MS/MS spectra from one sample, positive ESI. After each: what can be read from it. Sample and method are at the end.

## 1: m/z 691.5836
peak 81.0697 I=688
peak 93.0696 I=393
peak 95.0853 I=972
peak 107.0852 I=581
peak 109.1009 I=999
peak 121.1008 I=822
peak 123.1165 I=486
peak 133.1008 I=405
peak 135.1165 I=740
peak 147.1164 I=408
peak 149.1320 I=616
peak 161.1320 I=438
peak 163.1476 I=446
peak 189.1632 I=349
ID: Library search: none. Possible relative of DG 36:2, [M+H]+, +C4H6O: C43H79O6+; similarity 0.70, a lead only. Candidate ion formulas, none certain: C43H79O6+ 0.57. If right, neutral C43H78O6, [M+H]+. Assuming C43H79O6+: assigned ions: 189.1632 C14H21+, 163.1476 C12H19+, 161.1320 C12H17+, 149.1320 C11H17+, 147.1164 C11H15+, 135.1165 C10H15+, 133.1008 C10H13+, 109.1009 C8H13+, 107.0852 C8H11+, 95.0853 C7H11+, 93.0696 C7H9+, 81.0697 C6H9+. Eluted at 468 s.

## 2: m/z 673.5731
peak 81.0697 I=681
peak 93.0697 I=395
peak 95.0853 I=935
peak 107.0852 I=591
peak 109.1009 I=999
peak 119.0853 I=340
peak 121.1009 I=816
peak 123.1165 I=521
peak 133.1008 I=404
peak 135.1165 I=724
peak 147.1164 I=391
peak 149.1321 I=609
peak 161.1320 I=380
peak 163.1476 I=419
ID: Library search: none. Candidate ion formulas, none certain: C43H77O5+ 0.58. If right, neutral C43H76O5, [M+H]+. Assuming C43H77O5+: peaks explained: 163.1476 C12H19+, 161.1320 C12H17+, 149.1321 C11H17+, 147.1164 C11H15+, 135.1165 C10H15+, 133.1008 C10H13+, 119.0853 C9H11+, 109.1009 C8H13+, 107.0852 C8H11+, 95.0853 C7H11+, 93.0697 C7H9+, 81.0697 C6H9+. Eluted at 469 s.

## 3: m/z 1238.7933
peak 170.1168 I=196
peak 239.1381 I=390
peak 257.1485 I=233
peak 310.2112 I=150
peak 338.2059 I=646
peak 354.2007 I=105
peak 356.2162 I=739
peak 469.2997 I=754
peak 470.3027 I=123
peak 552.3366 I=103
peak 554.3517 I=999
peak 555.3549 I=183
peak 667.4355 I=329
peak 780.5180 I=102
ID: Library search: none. Formula: undetermined. Fragments with one fitting formula: 170.1168 C9H16NO2+. Eluted at 469 s.

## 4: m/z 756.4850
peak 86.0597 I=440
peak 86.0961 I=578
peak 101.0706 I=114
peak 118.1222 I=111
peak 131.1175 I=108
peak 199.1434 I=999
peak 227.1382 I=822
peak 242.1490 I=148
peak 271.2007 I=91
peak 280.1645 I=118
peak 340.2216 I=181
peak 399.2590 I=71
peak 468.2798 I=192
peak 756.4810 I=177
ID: C36H66N7O10+; most likely C36H65N7O10 as [M+H]+. No structure assigned. Eluted at 470 s.
Peaks:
- 86.0597 = C4H8NO+
- 86.0961 = C5H12N+
- 101.0706 = C4H9N2O+
- 118.1222 = C6H16NO+
- 131.1175 = C6H15N2O+
- 199.1434 = C10H19N2O2+
- 227.1382 = C11H19N2O3+
- 242.1490 = C11H20N3O3+
- 271.2007 = C14H27N2O3+
- 280.1645 = C14H22N3O3+
- 340.2216 = C17H30N3O4+
- 756.4810 = C36H66N7O10+ (precursor)

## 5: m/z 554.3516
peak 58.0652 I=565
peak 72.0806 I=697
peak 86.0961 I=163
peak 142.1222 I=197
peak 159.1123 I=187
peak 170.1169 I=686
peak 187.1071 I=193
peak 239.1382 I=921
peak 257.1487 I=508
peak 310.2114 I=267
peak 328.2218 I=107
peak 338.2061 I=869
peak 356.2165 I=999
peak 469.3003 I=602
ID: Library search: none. Formula: undetermined. Fragments with one fitting formula: 170.1169 C9H16NO2+, 159.1123 C7H15N2O2+, 142.1222 C8H16NO+, 86.0961 C5H12N+, 72.0806 C4H10N+, 58.0652 C3H8N+. Eluted at 470 s.

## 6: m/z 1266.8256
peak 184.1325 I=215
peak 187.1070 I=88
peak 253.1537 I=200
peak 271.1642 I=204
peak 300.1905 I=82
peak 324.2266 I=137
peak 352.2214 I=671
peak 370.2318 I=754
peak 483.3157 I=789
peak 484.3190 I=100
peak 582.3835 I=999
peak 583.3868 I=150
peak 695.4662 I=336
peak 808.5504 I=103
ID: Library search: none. Formula: undetermined. Eluted at 471 s.

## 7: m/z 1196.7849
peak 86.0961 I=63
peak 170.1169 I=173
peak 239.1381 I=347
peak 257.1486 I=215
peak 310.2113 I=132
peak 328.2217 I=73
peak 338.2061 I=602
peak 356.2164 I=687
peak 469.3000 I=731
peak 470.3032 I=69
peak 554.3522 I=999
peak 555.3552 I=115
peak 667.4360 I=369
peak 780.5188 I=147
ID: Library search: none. Formula: undetermined. Fragments with one fitting formula: 170.1169 C9H16NO2+, 86.0961 C5H12N+. Eluted at 471 s.

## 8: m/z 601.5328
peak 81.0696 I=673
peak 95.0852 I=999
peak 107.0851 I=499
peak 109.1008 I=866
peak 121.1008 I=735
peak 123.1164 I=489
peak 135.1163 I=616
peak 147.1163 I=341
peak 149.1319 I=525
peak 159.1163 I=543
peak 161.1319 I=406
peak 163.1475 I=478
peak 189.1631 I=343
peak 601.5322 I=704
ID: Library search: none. Candidate ion formulas, none certain: C43H69O+ 0.89. If right, neutral C43H68O, [M+H]+. Assuming C43H69O+: peaks explained: 189.1631 C14H21+, 163.1475 C12H19+, 161.1319 C12H17+, 159.1163 C12H15+, 149.1319 C11H17+, 147.1163 C11H15+, 135.1163 C10H15+, 109.1008 C8H13+, 107.0851 C8H11+, 95.0852 C7H11+, 81.0696 C6H9+. Eluted at 473 s.

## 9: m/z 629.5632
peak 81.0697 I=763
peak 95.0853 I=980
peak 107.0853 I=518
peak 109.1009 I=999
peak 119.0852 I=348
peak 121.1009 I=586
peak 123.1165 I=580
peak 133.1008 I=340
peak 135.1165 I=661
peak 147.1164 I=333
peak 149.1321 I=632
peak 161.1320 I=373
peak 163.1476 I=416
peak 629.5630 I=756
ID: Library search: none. Candidate ion formulas, none certain: C45H73O+ 0.86. If right, neutral C45H72O, [M+H]+. Assuming C45H73O+: main product ions: 163.1476 C12H19+, 161.1320 C12H17+, 149.1321 C11H17+, 147.1164 C11H15+, 135.1165 C10H15+, 133.1008 C10H13+, 119.0852 C9H11+, 109.1009 C8H13+, 107.0853 C8H11+, 95.0853 C7H11+, 81.0697 C6H9+. Eluted at 474 s.

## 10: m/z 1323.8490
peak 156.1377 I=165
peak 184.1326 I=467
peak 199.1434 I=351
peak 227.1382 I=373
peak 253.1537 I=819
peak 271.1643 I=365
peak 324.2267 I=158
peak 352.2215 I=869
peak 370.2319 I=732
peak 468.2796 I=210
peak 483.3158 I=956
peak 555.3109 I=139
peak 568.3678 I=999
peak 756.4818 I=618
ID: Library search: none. Formula: undetermined. Fragments with one fitting formula: 156.1377 C9H18NO+. Eluted at 480 s.

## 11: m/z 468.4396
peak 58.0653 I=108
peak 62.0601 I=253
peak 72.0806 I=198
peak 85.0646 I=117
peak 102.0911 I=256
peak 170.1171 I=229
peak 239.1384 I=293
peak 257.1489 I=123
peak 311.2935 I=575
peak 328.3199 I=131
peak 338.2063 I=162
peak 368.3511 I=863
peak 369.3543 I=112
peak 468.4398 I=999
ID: [M+H]+ of C29H57NO3; a weak lead is CCCCCCCCCCCCCCCCCC(=O)OCCN1C(C)(C)CC(O)CC1(C)C or something close to it. Likely class: Fatty Acyls. Eluted at 480 s.
Peaks:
- 58.0653 = C3H8N+
- 62.0601 = C2H8NO+
- 72.0806 = C4H10N+
- 85.0646 = C5H9O+
- 102.0911 = C5H12NO+
- 170.1171 = C9H16NO2+
- 311.2935 = C20H39O2+
- 328.3199 = C20H42NO2+
- 368.3511 = C23H46NO2+
- 468.4398 = C29H58NO3+ (precursor)
Structure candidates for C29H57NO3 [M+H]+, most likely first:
- CCCCCCCCCCCCCCCCCC(=O)OCCN1C(C)(C)CC(O)CC1(C)C, p=67%
- something else, p=33%

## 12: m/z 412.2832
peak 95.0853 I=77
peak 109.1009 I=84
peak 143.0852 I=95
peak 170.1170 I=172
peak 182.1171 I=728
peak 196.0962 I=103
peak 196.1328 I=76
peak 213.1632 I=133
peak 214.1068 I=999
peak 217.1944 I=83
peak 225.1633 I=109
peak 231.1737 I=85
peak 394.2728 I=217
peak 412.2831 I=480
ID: Ion formula C26H38NO3+; adduct and structure open. Likely class: Prenol lipids. Eluted at 482 s.
Peaks:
- 95.0853 = C7H11+
- 109.1009 = C8H13+
- 143.0852 = C11H11+
- 170.1170 = C9H16NO2+
- 182.1171 = C10H16NO2+
- 196.0962 = C10H14NO3+
- 196.1328 = C11H18NO2+
- 213.1632 = C16H21+
- 217.1944 = C16H25+
- 225.1633 = C17H21+
- 231.1737 = C16H23O+
- 394.2728 = C26H36NO2+ loss of H2O
- 412.2831 = C26H38NO3+ (precursor)

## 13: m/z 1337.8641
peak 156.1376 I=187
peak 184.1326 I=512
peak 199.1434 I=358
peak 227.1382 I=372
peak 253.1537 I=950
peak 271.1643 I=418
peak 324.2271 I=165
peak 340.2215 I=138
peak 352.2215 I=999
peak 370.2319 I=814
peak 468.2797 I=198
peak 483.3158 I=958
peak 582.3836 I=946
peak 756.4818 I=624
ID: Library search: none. Formula: undetermined. Fragments with one fitting formula: 156.1376 C9H18NO+. Eluted at 483 s.

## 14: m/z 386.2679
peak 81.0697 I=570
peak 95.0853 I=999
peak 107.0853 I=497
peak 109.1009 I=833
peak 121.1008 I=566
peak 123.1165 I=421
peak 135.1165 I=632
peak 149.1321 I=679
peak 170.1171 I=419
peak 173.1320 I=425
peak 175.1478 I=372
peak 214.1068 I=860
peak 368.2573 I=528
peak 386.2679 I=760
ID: Best ion formula, uncertain: C24H36NO3+. Eluted at 484 s.
Peaks:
- 81.0697 = C6H9+
- 95.0853 = C7H11+
- 107.0853 = C8H11+
- 109.1009 = C8H13+
- 135.1165 = C10H15+
- 149.1321 = C11H17+
- 170.1171 = C9H16NO2+
- 173.1320 = C13H17+
- 175.1478 = C13H19+
- 368.2573 = C24H34NO2+ loss of H2O
- 386.2679 = C24H36NO3+ (precursor)

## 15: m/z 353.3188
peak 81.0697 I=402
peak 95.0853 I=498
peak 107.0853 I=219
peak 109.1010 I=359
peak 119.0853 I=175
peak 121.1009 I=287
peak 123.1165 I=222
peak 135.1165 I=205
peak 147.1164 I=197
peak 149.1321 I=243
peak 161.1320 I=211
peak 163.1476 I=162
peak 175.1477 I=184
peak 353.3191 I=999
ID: Best ion formula, uncertain: C26H41+. Eluted at 485 s.
Peaks:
- 81.0697 = C6H9+
- 95.0853 = C7H11+
- 107.0853 = C8H11+
- 109.1010 = C8H13+
- 119.0853 = C9H11+
- 135.1165 = C10H15+
- 147.1164 = C11H15+
- 149.1321 = C11H17+
- 161.1320 = C12H17+
- 163.1476 = C12H19+
- 175.1477 = C13H19+
- 353.3191 = C26H41+ (precursor)

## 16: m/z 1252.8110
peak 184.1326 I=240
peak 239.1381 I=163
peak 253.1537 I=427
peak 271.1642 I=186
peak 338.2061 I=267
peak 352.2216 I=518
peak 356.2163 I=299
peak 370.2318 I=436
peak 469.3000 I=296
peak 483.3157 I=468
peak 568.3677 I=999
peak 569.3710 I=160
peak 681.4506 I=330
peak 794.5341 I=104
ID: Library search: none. Formula: undetermined. Eluted at 486 s.

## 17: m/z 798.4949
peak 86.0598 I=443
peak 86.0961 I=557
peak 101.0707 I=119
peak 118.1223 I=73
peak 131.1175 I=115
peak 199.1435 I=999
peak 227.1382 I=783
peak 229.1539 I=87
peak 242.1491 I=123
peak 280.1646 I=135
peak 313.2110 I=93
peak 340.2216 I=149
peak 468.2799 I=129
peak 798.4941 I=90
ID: C38H68N7O11+; most likely C38H67N7O11 as [M+H]+. No structure assigned. Eluted at 486 s.
Peaks:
- 86.0598 = C4H8NO+
- 86.0961 = C5H12N+
- 101.0707 = C4H9N2O+
- 118.1223 = C6H16NO+
- 131.1175 = C6H15N2O+
- 199.1435 = C10H19N2O2+
- 227.1382 = C11H19N2O3+
- 229.1539 = C11H21N2O3+
- 242.1491 = C11H20N3O3+
- 280.1646 = C14H22N3O3+
- 313.2110 = C16H29N2O4+
- 340.2216 = C17H30N3O4+
- 798.4941 = C38H68N7O11+ (precursor)

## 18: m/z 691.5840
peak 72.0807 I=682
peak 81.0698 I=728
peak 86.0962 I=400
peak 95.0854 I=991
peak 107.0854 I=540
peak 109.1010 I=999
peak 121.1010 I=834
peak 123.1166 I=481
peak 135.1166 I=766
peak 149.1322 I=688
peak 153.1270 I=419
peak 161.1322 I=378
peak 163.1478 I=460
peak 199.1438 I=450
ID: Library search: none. Formula: undetermined. Fragments with one fitting formula: 163.1478 C12H19+, 161.1322 C12H17+, 153.1270 C10H17O+, 149.1322 C11H17+, 135.1166 C10H15+, 109.1010 C8H13+, 107.0854 C8H11+, 95.0854 C7H11+, 86.0962 C5H12N+, 81.0698 C6H9+, 72.0807 C4H10N+. Eluted at 490 s.

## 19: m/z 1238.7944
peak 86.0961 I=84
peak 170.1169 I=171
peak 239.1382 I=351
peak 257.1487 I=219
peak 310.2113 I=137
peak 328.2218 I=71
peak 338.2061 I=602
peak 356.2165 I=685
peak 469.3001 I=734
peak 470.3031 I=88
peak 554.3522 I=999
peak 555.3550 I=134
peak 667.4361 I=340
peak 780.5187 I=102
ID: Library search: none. Formula: undetermined. Fragments with one fitting formula: 170.1169 C9H16NO2+, 86.0961 C5H12N+. Eluted at 490 s.

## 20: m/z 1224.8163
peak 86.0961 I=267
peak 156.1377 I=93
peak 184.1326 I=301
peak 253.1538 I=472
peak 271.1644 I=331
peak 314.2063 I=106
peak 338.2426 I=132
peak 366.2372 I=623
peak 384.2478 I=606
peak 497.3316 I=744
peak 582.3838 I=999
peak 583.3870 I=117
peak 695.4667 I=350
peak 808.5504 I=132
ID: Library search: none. Formula: undetermined. Fragments with one fitting formula: 156.1377 C9H18NO+, 86.0961 C5H12N+. Eluted at 491 s.

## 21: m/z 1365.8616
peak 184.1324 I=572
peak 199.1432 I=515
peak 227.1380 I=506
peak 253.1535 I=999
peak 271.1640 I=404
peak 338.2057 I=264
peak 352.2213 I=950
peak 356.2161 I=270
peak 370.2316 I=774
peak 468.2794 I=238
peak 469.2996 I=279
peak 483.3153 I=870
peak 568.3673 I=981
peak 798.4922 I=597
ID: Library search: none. Formula: undetermined. Eluted at 492 s.

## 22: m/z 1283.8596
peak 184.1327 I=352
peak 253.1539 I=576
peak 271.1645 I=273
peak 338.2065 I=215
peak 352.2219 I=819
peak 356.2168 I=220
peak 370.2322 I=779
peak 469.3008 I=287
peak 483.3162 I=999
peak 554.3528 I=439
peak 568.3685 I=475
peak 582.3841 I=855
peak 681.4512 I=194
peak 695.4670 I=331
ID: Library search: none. Formula: undetermined. Eluted at 493 s.

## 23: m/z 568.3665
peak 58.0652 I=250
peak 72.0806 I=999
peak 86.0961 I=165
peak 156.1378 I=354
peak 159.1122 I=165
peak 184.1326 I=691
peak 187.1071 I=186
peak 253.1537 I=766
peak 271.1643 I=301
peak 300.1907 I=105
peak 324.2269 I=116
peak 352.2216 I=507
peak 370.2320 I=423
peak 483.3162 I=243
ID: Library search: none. Formula: undetermined. Fragments with one fitting formula: 159.1122 C7H15N2O2+, 156.1378 C9H18NO+, 86.0961 C5H12N+, 72.0806 C4H10N+, 58.0652 C3H8N+. Eluted at 494 s.

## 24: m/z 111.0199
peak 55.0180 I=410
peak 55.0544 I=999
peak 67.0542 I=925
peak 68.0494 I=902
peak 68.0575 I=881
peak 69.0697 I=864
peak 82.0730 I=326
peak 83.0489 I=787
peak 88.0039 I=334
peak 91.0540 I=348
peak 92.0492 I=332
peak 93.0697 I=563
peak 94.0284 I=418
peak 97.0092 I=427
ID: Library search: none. Formula: undetermined. Fragments with one fitting formula: 55.0180 C3H3O+. Eluted at 494 s.

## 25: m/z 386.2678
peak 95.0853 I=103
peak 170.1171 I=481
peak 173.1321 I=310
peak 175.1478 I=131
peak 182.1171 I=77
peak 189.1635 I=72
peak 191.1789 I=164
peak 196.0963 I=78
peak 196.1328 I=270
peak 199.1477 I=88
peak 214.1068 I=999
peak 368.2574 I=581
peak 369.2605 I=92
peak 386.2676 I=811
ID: C24H36NO3+; most likely C24H35NO3 as [M+H]+. No structure assigned. Eluted at 494 s.
Peaks:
- 95.0853 = C7H11+
- 170.1171 = C9H16NO2+
- 173.1321 = C13H17+
- 175.1478 = C13H19+
- 182.1171 = C10H16NO2+
- 189.1635 = C14H21+
- 191.1789 = C14H23+
- 196.0963 = C10H14NO3+
- 196.1328 = C11H18NO2+
- 199.1477 = C15H19+
- 368.2574 = C24H34NO2+ loss of H2O
- 386.2676 = C24H36NO3+ (precursor)

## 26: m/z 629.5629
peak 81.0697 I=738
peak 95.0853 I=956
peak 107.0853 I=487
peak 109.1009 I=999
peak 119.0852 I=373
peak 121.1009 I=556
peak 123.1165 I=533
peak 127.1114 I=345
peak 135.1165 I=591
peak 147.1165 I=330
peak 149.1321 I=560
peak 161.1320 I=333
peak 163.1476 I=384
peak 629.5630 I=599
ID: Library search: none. Candidate ion formulas, none certain: C45H73O+ 0.82. If right, neutral C45H72O, [M+H]+. Assuming C45H73O+: main product ions: 163.1476 C12H19+, 161.1320 C12H17+, 149.1321 C11H17+, 147.1165 C11H15+, 135.1165 C10H15+, 127.1114 C8H15O+, 119.0852 C9H11+, 109.1009 C8H13+, 107.0853 C8H11+, 95.0853 C7H11+, 81.0697 C6H9+. Eluted at 495 s.

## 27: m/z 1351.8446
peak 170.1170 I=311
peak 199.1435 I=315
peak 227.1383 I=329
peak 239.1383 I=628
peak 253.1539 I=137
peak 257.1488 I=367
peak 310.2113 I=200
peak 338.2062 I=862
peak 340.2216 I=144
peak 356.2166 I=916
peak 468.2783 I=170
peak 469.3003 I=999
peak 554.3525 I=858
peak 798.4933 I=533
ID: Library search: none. Formula: undetermined. Fragments with one fitting formula: 170.1170 C9H16NO2+. Eluted at 496 s.

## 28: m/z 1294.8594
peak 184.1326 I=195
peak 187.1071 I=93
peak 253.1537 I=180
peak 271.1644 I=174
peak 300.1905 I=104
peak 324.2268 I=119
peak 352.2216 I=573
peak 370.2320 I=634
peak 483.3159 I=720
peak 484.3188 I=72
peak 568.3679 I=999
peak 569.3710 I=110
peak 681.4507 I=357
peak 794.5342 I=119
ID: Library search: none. Formula: undetermined. Eluted at 497 s.

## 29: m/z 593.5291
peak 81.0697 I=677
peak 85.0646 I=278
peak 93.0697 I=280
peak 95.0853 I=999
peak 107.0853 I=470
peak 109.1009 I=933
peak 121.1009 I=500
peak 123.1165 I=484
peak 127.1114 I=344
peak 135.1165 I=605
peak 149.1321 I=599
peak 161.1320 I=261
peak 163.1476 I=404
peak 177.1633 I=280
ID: Best ion formula, uncertain: C41H69O2+. Eluted at 497 s.
Peaks:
- 81.0697 = C6H9+
- 85.0646 = C5H9O+
- 93.0697 = C7H9+
- 95.0853 = C7H11+
- 107.0853 = C8H11+
- 109.1009 = C8H13+
- 127.1114 = C8H15O+
- 135.1165 = C10H15+
- 149.1321 = C11H17+
- 161.1320 = C12H17+
- 163.1476 = C12H19+
- 177.1633 = C13H21+

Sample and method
Sample origin: Alternaria
Acquired on: Q Exactive
This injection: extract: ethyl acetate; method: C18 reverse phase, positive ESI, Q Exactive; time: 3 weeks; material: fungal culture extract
Dataset: Chemical and Genetic Fungal Diversity
Tags: LCMS, ALTERNARIA
Repository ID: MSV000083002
